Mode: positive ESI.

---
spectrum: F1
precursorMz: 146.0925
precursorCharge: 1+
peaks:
  86.097: 1.000
  86.060: 0.574  # C4H8NO+ (CH4N2O lost)
  55.054: 0.548  # C4H7+ (CH5N3O2 lost)
  87.044: 0.468  # C4H7O2+ (CH5N3 lost)
  84.081: 0.197
  58.065: 0.146  # C3H8N+ (C2H4N2O2 lost)
  60.056: 0.135
  69.034: 0.133  # C4H5O+ (CH7N3O lost)
  59.049: 0.106  # C3H7O+ (C2H5N3O lost)
  56.050: 0.095  # C3H6N+ (C2H6N2O2 lost)
  101.060: 0.078
  82.065: 0.064
  72.081: 0.060  # C4H10N+ (CH2N2O2 lost)
  72.045: 0.058  # C3H6NO+ (C2H6N2O lost)
  100.076: 0.055
  83.061: 0.042  # C4H7N2+ (CH5NO2 lost)
  98.097: 0.042
  111.056: 0.034
  60.081: 0.032
  82.029: 0.030
  55.018: 0.030
  83.049: 0.028
  60.045: 0.028
  100.040: 0.025
  118.087: 0.020
Call: Likely formula C5H11N3O2 ([M+H]+, ion C5H12N3O2+). tR 54 s.
Candidates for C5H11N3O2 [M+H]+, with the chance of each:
- 4-guanidinobutanoic acid, NC(N)=NCCCC(=O)O, p=36%
- 4-(hydrazinylmethylideneamino)butanoic acid, NN=CNCCCC(=O)O, p=6%
- not listed, p=58%

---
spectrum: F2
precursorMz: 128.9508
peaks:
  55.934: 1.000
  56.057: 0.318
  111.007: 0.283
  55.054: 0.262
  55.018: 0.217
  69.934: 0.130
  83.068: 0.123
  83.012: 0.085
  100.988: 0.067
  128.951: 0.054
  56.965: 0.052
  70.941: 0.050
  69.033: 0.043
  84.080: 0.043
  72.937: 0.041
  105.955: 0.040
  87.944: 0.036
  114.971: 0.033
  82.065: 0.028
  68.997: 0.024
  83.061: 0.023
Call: Reads as iron adduct ion (FeC2H3NO2+). tR 54 s.

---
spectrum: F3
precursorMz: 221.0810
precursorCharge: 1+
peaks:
  147.044: 1.000  # C9H7O2+ (C3H6O2 lost)
  163.039: 0.958  # C9H7O3+ (C3H6O lost)
  135.044: 0.544  # C8H7O2+ (C4H6O2 lost)
  162.067: 0.530  # C10H10O2+•
  72.080: 0.446
  119.049: 0.408  # C8H7O+
  190.062: 0.353  # C11H10O3+•
  175.039: 0.348  # C10H7O3+ (C2H6O lost)
  102.046: 0.342  # C8H6+•
  107.049: 0.304  # C7H7O+
  85.028: 0.292  # C4H5O2+
  91.054: 0.278  # C7H7+
  130.041: 0.272  # C9H6O+•
  178.062: 0.265  # C10H10O3+•
  55.934: 0.247
  56.964: 0.239
  161.060: 0.235  # C10H9O2+ (C2H4O2 lost)
  160.051: 0.213  # C10H8O2+•
  193.085: 0.209  # C11H13O3+ (CO lost)
  149.059: 0.204  # C9H9O2+ (C3H4O2 lost)
  69.033: 0.191  # C4H5O+
  130.965: 0.189
  118.041: 0.184  # C8H6O+•
  131.049: 0.184  # C9H7O+ (C3H6O3 lost)
  177.054: 0.169  # C10H9O3+ (C2H4O lost)
  95.049: 0.163  # C6H7O+
  191.034: 0.163  # C10H7O4+ (C2H6 lost)
  79.054: 0.161  # C6H7+
  83.012: 0.130  # C4H3O2+
  148.976: 0.126
  99.063: 0.125
  132.057: 0.124  # C9H8O+•
  78.046: 0.123  # C6H6+•
  148.052: 0.122  # C9H8O2+•
  133.028: 0.117  # C8H5O2+ (C4H8O2 lost)
  133.065: 0.117  # C9H9O+ (C3H4O3 lost)
Call: [M+H-H2O]+ of C12H14O5; a weak lead is 3,4,5-Trimethoxycinnamic acid, COc1cc(C=CC(=O)O)cc(OC)c1OC or something close to it. tR 54 s.
Candidates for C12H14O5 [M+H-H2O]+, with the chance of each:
- 3,4,5-Trimethoxycinnamic acid, COc1cc(C=CC(=O)O)cc(OC)c1OC, p=36%
- COc1cc2c(c(OC)c1OC)CC2C(=O)O, p=4%
- not listed, p=60%

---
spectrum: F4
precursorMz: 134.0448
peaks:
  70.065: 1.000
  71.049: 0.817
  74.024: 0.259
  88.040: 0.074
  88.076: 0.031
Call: Ion formula C4H8NO4+; adduct and structure open. tR 48 s.

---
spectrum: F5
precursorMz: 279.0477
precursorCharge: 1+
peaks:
  98.984: 1.000  # H4O4P+
  85.028: 0.556  # C4H5O2+
  97.028: 0.200  # C5H5O2+
  69.033: 0.137  # C4H5O+
  219.057: 0.082
  127.039: 0.076  # C6H7O3+
  109.028: 0.072  # C6H5O2+
  61.028: 0.049  # C2H5O2+
  57.033: 0.049  # C3H5O+
  81.033: 0.042  # C5H5O+
  99.044: 0.029
  169.034: 0.024
  149.023: 0.020
Call: [M+H]+ of C6H15O10P; best candidate, uncertain: O=P(O)(O)OC(O)C(O)C(O)C(O)C(O)CO. tR 51 s.
Candidates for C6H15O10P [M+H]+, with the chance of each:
- O=P(O)(O)OC(O)C(O)C(O)C(O)C(O)CO, p=54%
- not listed, p=46%

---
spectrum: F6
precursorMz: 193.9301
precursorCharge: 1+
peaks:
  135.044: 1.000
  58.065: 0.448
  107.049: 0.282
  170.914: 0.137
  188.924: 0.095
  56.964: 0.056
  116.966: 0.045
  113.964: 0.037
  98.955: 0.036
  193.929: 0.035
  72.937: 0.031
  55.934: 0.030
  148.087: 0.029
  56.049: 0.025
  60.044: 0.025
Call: No formula scored well. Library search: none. tR 54 s.

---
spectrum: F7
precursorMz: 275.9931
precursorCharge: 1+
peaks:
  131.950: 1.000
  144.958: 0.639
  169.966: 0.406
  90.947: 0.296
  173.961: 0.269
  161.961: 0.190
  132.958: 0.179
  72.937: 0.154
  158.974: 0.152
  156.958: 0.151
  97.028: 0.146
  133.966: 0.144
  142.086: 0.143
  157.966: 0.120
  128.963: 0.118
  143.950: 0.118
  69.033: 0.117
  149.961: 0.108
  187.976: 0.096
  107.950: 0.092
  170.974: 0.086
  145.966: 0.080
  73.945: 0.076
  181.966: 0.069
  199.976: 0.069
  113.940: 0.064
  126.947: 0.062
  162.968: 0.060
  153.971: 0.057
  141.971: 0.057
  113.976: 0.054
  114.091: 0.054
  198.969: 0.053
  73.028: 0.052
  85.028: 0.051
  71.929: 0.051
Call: Reads as inorganic or metal-containing ion. tR 51 s.

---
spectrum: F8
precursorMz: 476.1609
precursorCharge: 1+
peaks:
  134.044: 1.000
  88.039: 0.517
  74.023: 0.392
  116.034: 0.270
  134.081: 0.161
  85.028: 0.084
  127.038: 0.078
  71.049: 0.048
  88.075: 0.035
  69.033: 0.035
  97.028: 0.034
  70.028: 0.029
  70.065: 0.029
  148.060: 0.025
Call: Low-mass fragments fit 134.081 C5H12NO3+, 127.038 C6H7O3+, 116.034 C4H6NO3+, 88.039 C3H6NO2+, 85.028 C4H5O2+, 74.023 C2H4NO2+. Tentative formulas, best first: C29H22N3O4+ (100% of fragment height). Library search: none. tR 48 s.

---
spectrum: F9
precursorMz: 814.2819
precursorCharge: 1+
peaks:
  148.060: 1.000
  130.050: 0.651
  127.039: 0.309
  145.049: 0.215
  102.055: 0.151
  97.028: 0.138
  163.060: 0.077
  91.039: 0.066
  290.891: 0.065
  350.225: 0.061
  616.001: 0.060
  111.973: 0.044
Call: Low-mass fragments fit 163.060 C6H11O5+, 148.060 C5H10NO4+, 145.049 C6H9O4+, 130.050 C5H8NO3+, 127.039 C6H7O3+, 102.055 C4H8NO2+, 97.028 C5H5O2+, 91.039 C3H7O3+. No formula scored well. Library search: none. tR 49 s.

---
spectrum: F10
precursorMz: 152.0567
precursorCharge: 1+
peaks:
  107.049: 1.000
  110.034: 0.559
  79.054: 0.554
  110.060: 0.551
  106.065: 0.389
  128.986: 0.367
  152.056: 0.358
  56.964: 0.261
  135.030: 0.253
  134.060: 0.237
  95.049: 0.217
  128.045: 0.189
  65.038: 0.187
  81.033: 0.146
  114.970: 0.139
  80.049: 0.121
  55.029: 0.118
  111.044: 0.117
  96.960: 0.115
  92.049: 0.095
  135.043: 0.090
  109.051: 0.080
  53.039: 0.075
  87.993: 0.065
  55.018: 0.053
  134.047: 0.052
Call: Ion formula C5H6N5O+; adduct and structure open. tR 53 s.

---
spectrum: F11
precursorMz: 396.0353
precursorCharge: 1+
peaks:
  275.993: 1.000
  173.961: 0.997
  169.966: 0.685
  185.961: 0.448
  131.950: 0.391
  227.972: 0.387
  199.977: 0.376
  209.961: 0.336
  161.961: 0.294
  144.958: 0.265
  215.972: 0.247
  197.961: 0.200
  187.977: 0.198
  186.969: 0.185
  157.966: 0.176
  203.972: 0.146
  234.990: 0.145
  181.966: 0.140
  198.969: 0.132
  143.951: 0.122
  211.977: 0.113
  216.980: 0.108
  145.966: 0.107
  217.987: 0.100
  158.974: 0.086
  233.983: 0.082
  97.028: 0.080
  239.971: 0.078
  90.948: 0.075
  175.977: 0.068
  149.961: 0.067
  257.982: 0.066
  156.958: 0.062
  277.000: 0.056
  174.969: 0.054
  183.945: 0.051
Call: Reads as inorganic or metal-containing ion. tR 51 s.

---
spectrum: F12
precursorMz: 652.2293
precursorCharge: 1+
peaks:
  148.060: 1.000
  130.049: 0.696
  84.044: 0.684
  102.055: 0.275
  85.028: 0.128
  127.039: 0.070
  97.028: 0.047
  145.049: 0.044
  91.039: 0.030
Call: Low-mass fragments fit 148.060 C5H10NO4+, 130.049 C5H8NO3+, 127.039 C6H7O3+, 102.055 C4H8NO2+, 85.028 C4H5O2+, 84.044 C4H6NO+. No formula scored well. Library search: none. tR 49 s.

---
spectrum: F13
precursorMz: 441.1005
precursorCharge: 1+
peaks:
  98.984: 1.000  # H4O4P+
  85.029: 0.975  # C4H5O2+
  127.039: 0.400  # C6H7O3+
  97.029: 0.386  # C5H5O2+
  145.050: 0.235
  69.034: 0.145  # C4H5O+
  91.039: 0.132  # C3H7O3+
  109.029: 0.095  # C6H5O2+
  99.044: 0.061  # C5H7O2+
  73.029: 0.052  # C3H5O2+
  163.061: 0.036
  81.034: 0.032
Call: Likely formula C12H25O15P ([M+H]+, ion C12H26O15P+). tR 49 s.

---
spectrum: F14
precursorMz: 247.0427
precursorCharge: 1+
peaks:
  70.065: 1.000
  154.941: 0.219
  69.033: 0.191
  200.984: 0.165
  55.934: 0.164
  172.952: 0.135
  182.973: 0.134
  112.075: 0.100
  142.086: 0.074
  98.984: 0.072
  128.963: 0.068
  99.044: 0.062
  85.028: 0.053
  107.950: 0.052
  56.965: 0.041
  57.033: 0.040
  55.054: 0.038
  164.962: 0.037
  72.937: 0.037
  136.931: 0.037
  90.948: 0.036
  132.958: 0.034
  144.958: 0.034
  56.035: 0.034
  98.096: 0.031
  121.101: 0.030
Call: Low-mass fragments fit 99.044 C5H7O2+, 85.028 C4H5O2+, 69.033 C4H5O+. No formula scored well. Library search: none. tR 53 s.

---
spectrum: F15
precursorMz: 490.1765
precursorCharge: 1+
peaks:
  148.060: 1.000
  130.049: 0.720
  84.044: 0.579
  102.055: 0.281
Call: Reads as magnesium adduct ion (MgC17H30N4O11+). tR 50 s.

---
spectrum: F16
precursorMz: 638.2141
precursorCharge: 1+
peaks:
  85.029: 1.000  # C4H5O2+
  127.039: 0.732  # C6H7O3+
  134.082: 0.598
  134.045: 0.558
  97.029: 0.447  # C5H5O2+
  145.050: 0.443
  88.040: 0.242
  91.039: 0.211  # C3H7O3+
  88.076: 0.153
  163.061: 0.146
  116.035: 0.127
  109.029: 0.121  # C6H5O2+
  116.071: 0.068
  99.044: 0.067  # C5H7O2+
  115.039: 0.036
  133.061: 0.026
  218.257: 0.023
  378.979: 0.021
  374.903: 0.021
  254.189: 0.021
Call: Tentative composition C22H40NO20+. tR 49 s.

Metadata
Sample origin: Piper nigrum
Preparation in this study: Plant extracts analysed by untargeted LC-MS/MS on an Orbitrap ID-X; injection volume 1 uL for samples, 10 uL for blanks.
Method: Orbitrap ID-X, LC-MS/MS
Project: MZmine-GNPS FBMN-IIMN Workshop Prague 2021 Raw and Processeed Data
